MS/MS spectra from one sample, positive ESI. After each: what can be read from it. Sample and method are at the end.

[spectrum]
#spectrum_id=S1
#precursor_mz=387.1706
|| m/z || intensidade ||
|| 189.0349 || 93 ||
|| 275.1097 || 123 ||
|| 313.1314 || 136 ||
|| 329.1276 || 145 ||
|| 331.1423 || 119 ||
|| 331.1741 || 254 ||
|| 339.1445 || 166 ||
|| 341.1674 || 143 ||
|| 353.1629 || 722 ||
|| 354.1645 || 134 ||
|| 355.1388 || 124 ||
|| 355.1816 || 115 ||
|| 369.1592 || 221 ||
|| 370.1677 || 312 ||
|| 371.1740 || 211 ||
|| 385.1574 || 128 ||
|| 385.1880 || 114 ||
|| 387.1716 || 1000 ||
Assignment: Precursor loses H2O to 369.1592. Eluted at 131 s.

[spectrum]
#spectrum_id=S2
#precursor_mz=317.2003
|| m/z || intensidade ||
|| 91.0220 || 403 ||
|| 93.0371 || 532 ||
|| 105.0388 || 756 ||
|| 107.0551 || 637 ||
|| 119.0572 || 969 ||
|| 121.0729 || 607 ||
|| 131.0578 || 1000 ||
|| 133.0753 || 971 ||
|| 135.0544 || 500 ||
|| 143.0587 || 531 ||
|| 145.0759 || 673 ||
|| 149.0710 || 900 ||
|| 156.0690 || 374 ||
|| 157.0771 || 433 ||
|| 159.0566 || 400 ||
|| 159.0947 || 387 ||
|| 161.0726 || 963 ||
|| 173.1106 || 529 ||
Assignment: Low-mass fragments fit 145.0759 C9H9N2+. Eluted at 132 s.

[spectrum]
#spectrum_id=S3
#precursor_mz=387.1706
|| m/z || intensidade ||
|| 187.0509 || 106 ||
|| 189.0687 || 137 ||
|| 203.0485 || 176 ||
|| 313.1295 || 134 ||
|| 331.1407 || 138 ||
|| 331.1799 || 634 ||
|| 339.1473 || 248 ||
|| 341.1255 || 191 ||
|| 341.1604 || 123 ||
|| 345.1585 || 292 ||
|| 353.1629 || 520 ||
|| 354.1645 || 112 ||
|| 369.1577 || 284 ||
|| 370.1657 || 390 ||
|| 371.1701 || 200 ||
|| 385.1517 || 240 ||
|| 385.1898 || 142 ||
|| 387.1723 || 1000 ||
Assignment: Precursor loses C2H2O to 345.1585. Eluted at 133 s.

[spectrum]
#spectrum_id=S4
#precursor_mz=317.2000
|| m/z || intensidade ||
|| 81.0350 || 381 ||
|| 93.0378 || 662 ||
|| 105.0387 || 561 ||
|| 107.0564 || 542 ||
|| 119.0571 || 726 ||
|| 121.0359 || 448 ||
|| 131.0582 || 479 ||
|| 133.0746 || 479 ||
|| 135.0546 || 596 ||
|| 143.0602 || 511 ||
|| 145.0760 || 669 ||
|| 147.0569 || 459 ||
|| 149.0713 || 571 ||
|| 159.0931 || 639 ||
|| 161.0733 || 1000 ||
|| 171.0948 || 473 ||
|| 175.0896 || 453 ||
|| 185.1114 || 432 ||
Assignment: Low-mass fragments fit 145.0760 C9H9N2+, 143.0602 C9H7N2+. Eluted at 134 s.

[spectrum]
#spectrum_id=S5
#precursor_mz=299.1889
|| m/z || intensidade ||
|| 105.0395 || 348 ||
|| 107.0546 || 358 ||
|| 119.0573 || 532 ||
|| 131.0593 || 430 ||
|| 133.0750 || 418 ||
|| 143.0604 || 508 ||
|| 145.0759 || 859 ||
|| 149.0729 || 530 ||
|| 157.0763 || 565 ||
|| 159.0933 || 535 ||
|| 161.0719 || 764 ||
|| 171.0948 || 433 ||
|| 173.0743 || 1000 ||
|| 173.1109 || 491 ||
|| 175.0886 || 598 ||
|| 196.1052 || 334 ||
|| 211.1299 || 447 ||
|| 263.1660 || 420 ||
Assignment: Low-mass fragments fit 157.0763 C10H9N2+. Eluted at 134 s.

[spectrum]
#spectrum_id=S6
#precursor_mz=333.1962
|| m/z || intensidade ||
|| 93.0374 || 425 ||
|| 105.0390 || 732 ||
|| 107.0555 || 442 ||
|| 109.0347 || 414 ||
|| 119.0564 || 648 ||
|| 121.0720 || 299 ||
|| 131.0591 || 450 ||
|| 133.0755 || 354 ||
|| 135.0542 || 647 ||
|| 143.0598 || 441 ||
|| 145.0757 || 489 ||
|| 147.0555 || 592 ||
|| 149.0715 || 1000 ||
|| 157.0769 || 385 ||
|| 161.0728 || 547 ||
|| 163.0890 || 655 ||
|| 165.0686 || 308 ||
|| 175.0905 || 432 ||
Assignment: Low-mass fragments fit 145.0757 C9H9N2+, 133.0755 C8H9N2+. Eluted at 135 s.

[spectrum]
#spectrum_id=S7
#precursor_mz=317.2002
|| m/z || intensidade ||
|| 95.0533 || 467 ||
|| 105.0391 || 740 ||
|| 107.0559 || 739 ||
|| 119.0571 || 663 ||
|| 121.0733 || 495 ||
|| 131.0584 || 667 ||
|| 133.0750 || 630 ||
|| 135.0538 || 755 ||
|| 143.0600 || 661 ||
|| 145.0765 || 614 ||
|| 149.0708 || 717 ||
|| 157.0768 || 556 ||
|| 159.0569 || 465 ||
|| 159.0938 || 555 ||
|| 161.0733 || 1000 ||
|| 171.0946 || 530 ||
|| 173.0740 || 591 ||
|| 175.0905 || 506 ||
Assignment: Low-mass fragments fit 143.0600 C9H7N2+. Eluted at 136 s.

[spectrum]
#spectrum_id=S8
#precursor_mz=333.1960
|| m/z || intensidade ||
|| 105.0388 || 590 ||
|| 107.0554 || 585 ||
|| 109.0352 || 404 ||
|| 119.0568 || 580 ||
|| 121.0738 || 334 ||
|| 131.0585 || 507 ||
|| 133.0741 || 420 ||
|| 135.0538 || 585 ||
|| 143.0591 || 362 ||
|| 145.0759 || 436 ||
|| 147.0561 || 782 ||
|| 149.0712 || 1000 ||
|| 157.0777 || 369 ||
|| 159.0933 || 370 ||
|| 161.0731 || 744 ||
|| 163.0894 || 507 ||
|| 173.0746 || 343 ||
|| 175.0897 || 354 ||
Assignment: Low-mass fragments fit 145.0759 C9H9N2+. Eluted at 136 s.

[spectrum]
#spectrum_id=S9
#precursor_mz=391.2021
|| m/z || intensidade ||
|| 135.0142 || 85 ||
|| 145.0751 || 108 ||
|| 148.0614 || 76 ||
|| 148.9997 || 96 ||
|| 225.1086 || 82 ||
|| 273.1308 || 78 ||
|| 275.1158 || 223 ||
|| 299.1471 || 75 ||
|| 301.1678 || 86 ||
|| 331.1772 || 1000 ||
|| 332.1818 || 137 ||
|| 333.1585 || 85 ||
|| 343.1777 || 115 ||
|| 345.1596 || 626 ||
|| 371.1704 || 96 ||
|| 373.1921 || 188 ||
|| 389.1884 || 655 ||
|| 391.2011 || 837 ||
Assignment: Precursor loses C2H6O to 345.1596. Assigned ions: 373.1921 C24H25N2O2+, 345.1596 C22H21N2O2+, 145.0751 C9H9N2+. Best ion formula, uncertain: C24H27N2O3+. Eluted at 137 s.

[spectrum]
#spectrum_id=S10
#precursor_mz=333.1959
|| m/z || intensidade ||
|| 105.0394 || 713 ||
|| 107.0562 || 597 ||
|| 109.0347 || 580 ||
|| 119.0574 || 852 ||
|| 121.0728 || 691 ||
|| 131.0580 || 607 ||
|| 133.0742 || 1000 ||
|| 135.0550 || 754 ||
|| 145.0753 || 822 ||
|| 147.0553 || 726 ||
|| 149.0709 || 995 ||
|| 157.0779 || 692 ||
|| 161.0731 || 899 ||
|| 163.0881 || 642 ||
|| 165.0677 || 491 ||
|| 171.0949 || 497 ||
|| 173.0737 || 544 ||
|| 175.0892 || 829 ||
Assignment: Low-mass fragments fit 135.0550 C7H7N2O+. Eluted at 139 s.

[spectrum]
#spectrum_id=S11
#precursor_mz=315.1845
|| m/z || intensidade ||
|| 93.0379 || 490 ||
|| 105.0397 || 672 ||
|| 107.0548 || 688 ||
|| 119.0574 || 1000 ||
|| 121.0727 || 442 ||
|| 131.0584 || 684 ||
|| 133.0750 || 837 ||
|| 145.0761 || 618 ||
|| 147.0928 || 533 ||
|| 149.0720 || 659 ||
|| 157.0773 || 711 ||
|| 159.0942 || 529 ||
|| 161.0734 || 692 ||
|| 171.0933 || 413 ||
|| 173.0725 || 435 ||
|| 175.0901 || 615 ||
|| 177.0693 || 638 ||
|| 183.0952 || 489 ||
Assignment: Low-mass fragments fit 145.0761 C9H9N2+. Eluted at 141 s.

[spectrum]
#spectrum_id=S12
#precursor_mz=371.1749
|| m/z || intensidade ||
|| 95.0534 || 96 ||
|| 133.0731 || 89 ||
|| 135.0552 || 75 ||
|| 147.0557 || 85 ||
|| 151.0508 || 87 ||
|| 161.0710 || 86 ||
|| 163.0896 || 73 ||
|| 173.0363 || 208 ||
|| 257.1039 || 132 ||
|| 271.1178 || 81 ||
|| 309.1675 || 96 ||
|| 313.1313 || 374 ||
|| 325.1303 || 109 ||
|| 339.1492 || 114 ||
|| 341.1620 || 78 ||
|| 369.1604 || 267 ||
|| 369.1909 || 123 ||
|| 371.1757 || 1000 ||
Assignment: Precursor loses CH4O to 339.1492. Eluted at 143 s.

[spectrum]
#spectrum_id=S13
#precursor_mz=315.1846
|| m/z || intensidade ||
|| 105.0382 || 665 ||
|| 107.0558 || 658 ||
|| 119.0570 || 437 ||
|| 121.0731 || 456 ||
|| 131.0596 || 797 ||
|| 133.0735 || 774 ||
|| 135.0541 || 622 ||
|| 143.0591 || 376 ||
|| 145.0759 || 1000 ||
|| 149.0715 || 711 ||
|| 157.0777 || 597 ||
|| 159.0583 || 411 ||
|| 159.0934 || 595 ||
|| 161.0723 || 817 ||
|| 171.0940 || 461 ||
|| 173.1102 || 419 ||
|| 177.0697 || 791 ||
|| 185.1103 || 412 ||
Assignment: Low-mass fragments fit 145.0759 C9H9N2+. Eluted at 143 s.

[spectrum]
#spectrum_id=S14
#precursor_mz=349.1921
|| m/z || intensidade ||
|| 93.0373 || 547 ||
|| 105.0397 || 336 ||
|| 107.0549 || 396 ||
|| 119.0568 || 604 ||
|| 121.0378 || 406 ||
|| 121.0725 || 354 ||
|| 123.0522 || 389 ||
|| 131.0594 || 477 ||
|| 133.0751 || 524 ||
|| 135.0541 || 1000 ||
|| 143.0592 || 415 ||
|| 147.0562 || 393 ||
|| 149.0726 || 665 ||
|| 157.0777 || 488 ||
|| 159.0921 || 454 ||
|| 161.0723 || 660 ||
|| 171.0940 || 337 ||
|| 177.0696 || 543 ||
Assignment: Low-mass fragments fit 159.0921 C10H11N2+. Often a marker: 159.0921 (tryptophan immonium); isomers are possible. Eluted at 144 s.

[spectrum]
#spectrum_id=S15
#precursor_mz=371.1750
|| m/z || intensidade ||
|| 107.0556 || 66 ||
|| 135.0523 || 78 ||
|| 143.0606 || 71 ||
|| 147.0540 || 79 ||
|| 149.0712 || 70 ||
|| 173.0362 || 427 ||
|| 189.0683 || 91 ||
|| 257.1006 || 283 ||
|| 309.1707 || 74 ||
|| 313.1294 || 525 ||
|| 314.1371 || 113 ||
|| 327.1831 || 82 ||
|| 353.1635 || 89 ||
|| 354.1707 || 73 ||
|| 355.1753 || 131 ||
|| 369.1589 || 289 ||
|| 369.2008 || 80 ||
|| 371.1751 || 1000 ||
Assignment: Precursor loses H2O to 353.1635. Low-mass fragments fit 143.0606 C9H7N2+. Eluted at 144 s.

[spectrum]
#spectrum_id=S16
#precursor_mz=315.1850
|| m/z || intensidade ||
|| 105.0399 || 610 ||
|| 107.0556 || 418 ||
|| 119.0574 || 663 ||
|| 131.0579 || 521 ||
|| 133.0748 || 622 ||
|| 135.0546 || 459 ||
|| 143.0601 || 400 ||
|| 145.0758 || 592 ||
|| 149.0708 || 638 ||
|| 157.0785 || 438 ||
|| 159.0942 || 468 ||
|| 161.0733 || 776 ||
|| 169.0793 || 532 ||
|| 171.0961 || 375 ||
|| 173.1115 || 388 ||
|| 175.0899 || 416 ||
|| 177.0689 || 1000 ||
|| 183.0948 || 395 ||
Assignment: Low-mass fragments fit 145.0758 C9H9N2+, 143.0601 C9H7N2+. Eluted at 145 s.

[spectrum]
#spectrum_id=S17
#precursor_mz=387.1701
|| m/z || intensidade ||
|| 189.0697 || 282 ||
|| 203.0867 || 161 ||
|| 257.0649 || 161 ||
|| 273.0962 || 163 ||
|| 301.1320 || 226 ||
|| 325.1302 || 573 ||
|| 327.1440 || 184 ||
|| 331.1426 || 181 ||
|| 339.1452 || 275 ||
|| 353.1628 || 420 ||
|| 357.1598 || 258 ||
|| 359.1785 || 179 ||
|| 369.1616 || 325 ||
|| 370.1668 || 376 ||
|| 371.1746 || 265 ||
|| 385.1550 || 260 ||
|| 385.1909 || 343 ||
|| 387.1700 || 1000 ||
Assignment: Precursor loses CH2O to 357.1598. Eluted at 147 s.

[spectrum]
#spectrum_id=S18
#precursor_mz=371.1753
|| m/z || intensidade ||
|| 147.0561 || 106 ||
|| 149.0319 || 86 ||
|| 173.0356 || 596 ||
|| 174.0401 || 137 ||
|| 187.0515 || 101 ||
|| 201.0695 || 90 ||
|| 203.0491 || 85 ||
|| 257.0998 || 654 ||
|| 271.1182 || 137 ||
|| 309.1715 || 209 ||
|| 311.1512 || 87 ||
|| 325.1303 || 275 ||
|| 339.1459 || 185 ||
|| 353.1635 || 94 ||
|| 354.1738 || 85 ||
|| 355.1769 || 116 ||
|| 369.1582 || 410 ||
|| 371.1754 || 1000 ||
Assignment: Precursor loses H2O to 353.1635. Eluted at 148 s.

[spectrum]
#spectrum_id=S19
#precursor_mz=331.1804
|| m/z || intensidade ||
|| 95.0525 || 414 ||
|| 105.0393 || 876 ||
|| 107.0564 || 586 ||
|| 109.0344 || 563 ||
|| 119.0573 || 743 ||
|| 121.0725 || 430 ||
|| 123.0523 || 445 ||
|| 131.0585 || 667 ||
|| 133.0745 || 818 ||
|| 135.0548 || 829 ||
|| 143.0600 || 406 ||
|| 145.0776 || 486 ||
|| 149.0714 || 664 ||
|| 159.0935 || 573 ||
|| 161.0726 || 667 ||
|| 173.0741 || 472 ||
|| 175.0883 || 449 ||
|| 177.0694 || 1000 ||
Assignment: Low-mass fragments fit 143.0600 C9H7N2+, 135.0548 C7H7N2O+. Eluted at 148 s.

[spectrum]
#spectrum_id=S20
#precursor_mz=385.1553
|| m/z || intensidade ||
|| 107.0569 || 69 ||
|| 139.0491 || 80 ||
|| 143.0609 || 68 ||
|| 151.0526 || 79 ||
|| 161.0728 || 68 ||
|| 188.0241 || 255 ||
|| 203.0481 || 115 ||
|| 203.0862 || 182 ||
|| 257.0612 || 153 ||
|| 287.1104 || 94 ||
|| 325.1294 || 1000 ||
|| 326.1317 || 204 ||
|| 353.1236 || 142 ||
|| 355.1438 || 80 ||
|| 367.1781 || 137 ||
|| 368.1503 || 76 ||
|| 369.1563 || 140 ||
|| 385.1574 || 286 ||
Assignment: Main product ions: 355.1438 C23H19N2O2+, 203.0862 C16H11+, 143.0609 C9H7N2+. Best ion formula, uncertain: C24H21N2O3+. Eluted at 150 s.

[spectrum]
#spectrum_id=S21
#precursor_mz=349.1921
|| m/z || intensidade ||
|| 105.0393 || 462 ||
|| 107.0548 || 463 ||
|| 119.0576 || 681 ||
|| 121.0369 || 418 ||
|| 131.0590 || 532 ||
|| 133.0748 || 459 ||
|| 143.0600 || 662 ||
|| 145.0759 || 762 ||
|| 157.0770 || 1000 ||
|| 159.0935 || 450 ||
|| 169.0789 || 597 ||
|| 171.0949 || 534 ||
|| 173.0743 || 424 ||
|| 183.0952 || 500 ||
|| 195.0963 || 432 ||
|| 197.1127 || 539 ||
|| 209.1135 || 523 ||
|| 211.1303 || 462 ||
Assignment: Low-mass fragments fit 145.0759 C9H9N2+, 143.0600 C9H7N2+. Eluted at 151 s.

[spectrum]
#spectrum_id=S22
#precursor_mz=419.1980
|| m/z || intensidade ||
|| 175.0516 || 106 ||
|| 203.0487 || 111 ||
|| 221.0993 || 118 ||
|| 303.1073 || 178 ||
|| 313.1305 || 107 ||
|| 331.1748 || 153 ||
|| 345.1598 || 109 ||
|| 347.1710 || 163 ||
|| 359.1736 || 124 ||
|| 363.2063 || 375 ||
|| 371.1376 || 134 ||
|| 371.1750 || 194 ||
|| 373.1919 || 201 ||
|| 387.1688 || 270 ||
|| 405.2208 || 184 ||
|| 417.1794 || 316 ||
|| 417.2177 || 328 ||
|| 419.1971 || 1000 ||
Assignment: Precursor loses CH2O2 to 373.1919. Eluted at 157 s.

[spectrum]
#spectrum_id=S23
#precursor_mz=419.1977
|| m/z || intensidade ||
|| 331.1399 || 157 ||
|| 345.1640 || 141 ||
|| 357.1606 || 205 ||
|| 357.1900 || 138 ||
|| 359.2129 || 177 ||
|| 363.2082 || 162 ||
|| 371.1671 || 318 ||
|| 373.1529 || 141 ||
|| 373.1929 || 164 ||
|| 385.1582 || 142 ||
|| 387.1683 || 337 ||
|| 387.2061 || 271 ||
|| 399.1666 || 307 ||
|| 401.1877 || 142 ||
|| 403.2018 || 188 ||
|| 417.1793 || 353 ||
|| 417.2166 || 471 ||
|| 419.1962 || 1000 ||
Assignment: No confident match or formula. Eluted at 158 s.

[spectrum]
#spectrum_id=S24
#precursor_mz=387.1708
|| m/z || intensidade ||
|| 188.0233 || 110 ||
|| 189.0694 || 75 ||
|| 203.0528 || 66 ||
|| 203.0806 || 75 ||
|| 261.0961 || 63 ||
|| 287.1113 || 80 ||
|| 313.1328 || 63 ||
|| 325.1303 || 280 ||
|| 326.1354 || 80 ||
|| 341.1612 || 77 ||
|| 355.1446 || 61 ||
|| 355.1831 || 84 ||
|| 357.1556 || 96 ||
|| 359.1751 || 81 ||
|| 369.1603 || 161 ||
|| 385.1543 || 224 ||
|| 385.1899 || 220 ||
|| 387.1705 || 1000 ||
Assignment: Precursor loses H2O to 369.1603, CO to 359.1751, CH4O to 355.1446. Best ion formula, uncertain: C24H23N2O3+. This ion alone may not settle the call. Eluted at 159 s.

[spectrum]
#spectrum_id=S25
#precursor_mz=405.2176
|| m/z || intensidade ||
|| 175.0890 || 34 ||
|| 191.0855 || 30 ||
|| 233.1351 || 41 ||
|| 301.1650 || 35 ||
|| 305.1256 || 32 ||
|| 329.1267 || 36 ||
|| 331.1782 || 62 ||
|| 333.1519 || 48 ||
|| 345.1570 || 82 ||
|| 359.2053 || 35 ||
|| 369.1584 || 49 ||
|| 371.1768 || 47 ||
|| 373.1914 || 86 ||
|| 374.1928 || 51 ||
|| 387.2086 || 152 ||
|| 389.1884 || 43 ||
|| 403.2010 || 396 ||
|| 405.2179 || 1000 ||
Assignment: Precursor loses CH4O to 373.1914. Best ion formula, uncertain: C25H29N2O3+. This ion alone may not settle the call. Eluted at 160 s.

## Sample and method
Mass spectrometer: maXis
Run type: standard
Dataset: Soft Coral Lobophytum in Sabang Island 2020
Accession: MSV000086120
